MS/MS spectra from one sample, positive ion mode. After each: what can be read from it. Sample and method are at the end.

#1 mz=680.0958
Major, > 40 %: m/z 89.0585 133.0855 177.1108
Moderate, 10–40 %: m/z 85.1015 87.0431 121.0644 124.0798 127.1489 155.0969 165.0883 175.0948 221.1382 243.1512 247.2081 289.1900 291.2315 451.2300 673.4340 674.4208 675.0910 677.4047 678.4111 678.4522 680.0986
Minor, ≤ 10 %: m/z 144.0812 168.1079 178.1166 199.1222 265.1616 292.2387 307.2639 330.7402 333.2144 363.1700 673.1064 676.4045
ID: Fragments with one fitting formula: 144.0812 C10H10N+, 87.0431 C4H7O2+, 85.1015 C6H13+. It comes off at 6.1 min.

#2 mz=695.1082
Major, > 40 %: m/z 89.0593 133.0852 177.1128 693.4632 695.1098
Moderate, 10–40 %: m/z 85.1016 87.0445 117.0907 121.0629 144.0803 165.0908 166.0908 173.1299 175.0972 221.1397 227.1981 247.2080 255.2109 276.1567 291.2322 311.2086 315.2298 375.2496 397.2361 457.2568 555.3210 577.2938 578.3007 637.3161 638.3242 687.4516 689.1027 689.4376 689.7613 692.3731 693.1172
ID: Fragments with one fitting formula: 144.0803 C10H10N+, 89.0593 C4H9O2+, 87.0445 C4H7O2+, 85.1016 C6H13+. It comes off at 6.1 min.

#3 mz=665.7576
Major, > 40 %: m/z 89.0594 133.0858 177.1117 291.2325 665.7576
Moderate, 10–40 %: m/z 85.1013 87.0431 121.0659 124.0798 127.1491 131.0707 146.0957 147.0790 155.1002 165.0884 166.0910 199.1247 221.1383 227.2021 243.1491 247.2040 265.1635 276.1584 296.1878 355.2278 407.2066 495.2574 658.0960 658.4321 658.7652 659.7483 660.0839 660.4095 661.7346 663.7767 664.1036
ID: Fragments with one fitting formula: 146.0957 C10H12N+, 131.0707 C6H11O3+, 89.0594 C4H9O2+, 87.0431 C4H7O2+, 85.1013 C6H13+. It comes off at 6.1 min.

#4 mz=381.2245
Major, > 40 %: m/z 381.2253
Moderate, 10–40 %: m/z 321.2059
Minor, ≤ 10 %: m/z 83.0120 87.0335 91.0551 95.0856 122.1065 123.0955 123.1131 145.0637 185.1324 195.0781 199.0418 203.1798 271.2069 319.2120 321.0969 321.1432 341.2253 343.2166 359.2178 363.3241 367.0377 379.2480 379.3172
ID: Tentative composition C19H34NaO6+. It comes off at 6.1 min.

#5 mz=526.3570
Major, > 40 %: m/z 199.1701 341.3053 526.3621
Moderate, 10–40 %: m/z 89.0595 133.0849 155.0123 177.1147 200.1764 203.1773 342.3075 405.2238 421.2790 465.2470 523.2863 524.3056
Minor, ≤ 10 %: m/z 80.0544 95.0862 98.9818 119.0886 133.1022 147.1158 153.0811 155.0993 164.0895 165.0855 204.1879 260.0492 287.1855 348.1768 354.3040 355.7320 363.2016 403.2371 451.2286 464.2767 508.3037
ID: Fragments with one fitting formula: 147.1158 C11H15+, 95.0862 C7H11+, 89.0595 C4H9O2+. It comes off at 6.1 min.

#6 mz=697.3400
Major, > 40 %: m/z 697.3411 [C33H54NaO14+ (precursor)]
Moderate, 10–40 %: m/z 89.0599 [C4H9O2+] 133.0849 177.1115 291.2354 577.3017 [C31H45O10+] 637.3222 694.7791 695.0994 695.3652 695.4367
Minor, ≤ 10 %: m/z 85.1013 [C6H13+] 117.0699 [C9H9+] 117.0895 121.0649 [C8H9O+] 124.0789 144.0760 183.1153 [C14H15+] 190.1193 221.1414 232.1377 247.2055 [C17H27O+] 255.2115 [C19H27+] 265.1623 451.2310 457.2551 [C25H38NaO6+] 495.2539 [C24H40NaO9+] 517.2703 539.2861 [C28H43O10+] 578.3042 617.3442 635.3353 [C32H52NaO11+] 638.3287 685.4326 689.7659 694.4241
ID: Tentative composition C33H54NaO14+. This scan alone may not settle the call. Confidence 0.75. It comes off at 6.1 min.

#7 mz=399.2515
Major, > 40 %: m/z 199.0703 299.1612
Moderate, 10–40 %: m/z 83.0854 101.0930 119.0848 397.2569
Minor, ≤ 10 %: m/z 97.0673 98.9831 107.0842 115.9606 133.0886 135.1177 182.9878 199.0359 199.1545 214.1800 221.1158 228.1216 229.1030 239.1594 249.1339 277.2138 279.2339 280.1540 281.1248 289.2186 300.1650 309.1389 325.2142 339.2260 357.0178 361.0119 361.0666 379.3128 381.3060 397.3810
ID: Fragments with one fitting formula: 119.0848 C9H11+, 83.0854 C6H11+. It comes off at 6.1 min.

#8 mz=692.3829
Major, > 40 %: m/z 89.0595 [C4H9O2+] 133.0863 177.1142 221.1379 [C10H21O5+] 255.2126 315.2304 [C21H31O2+] 615.3332 [C31H51O12+] 689.4377
Moderate, 10–40 %: m/z 117.0685 124.0847 127.1481 [C9H19+] 131.0851 [C10H11+] 145.1041 146.0961 [C10H12N+] 157.1003 [C12H13+] 159.1135 161.1187 [C11H15N+•] 208.1277 247.2033 256.2116 291.2269 375.2534 [C23H35O4+] 376.2553 397.2447 495.2988 [C30H41NO5+•] 517.2746 554.3385 555.3209 577.2939 637.3175 684.9572 687.7769 689.0920 690.3885 690.4606 692.3871 [C33H58NO14+ (precursor)]
ID: Tentative composition C33H58NO14+. Confidence 0.60. It comes off at 6.1 min.

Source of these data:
Organism: Homo sapiens
Mass spectrometer: maXis impact HD
Extract: 90% ethanol-water
Method: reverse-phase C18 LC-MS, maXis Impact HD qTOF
Material: stool (fecal swab)
Title: American Gut Phase 1 - Metabolomics
Keywords: human, stool, fecal, metabolome
MassIVE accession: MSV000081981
